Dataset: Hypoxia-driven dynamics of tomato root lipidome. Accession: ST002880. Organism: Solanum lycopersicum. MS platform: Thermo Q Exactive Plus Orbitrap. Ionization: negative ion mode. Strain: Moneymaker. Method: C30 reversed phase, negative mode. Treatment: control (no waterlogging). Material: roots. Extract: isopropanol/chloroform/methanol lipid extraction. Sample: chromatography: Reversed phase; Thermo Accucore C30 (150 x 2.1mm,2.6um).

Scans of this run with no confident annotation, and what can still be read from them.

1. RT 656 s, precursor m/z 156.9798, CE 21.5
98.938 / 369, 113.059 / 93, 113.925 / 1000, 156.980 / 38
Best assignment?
Reads as inorganic or metal-containing ion. Confidence 0.80.

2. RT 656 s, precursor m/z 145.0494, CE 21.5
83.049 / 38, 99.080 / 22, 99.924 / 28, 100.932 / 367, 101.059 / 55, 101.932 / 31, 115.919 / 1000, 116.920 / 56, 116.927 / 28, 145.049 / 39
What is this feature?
Reads as inorganic or metal-containing ion. Confidence 0.80. The spectrum may be mixed.

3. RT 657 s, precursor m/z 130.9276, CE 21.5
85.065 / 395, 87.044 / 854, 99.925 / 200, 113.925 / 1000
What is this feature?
Reads as inorganic or metal-containing ion. This scan alone may not settle the call. Confidence 0.78. The spectrum may be mixed.

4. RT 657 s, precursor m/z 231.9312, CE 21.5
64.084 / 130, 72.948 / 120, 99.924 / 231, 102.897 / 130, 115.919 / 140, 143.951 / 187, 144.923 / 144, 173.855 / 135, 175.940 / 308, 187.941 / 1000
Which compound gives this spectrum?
Reads as inorganic or metal-containing ion. Confidence 0.80.

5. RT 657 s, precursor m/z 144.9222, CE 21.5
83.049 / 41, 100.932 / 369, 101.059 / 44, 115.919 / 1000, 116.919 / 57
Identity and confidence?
Reads as inorganic or metal-containing ion. Confidence 0.80.

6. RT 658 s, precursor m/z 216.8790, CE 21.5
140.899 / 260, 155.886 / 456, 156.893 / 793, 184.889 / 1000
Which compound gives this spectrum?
Reads as inorganic or metal-containing ion. Confidence 0.80.

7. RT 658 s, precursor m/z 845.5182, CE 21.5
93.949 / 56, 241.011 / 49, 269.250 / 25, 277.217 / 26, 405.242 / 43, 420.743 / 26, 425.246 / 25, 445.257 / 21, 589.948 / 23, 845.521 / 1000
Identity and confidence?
Ion formula probably C44H78O13P-.

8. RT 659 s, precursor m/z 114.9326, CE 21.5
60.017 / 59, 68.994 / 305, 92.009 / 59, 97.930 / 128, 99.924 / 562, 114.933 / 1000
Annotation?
Reads as inorganic or metal-containing ion. This scan alone may not settle the call. Confidence 0.78.

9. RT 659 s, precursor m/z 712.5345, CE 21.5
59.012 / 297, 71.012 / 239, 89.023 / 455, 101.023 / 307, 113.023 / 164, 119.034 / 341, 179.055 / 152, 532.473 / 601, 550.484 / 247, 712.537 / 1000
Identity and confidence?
The ion is C40H74NO9-.

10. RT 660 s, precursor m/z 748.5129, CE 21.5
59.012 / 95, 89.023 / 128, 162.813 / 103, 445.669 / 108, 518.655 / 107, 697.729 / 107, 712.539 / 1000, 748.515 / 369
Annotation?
Ion formula probably C40H75ClNO9-. This scan alone may not settle the call.

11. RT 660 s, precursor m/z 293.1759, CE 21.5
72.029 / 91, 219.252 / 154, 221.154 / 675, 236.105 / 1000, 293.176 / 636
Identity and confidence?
Ion C17H25O4-, likely [M-H]- of C17H26O4; structure open. Confidence 0.71.

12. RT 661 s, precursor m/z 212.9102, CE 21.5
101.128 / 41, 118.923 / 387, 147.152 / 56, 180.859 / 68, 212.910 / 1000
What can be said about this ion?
Reads as inorganic or metal-containing ion. Confidence 0.80.

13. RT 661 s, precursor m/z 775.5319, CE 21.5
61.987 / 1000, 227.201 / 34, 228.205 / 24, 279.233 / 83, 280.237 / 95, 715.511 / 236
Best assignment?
Losses from the precursor: C2H4O2 to 715.511. Ion formula probably C41H77NO10P-. The selected precursor is its M+1 isotope peak.

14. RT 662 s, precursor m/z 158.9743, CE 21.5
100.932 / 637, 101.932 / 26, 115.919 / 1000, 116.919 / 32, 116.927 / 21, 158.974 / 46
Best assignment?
Reads as inorganic or metal-containing ion. Confidence 0.80.

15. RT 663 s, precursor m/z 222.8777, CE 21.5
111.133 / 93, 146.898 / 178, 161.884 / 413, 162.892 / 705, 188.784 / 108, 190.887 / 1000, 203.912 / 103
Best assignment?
Reads as inorganic or metal-containing ion. Confidence 0.80.
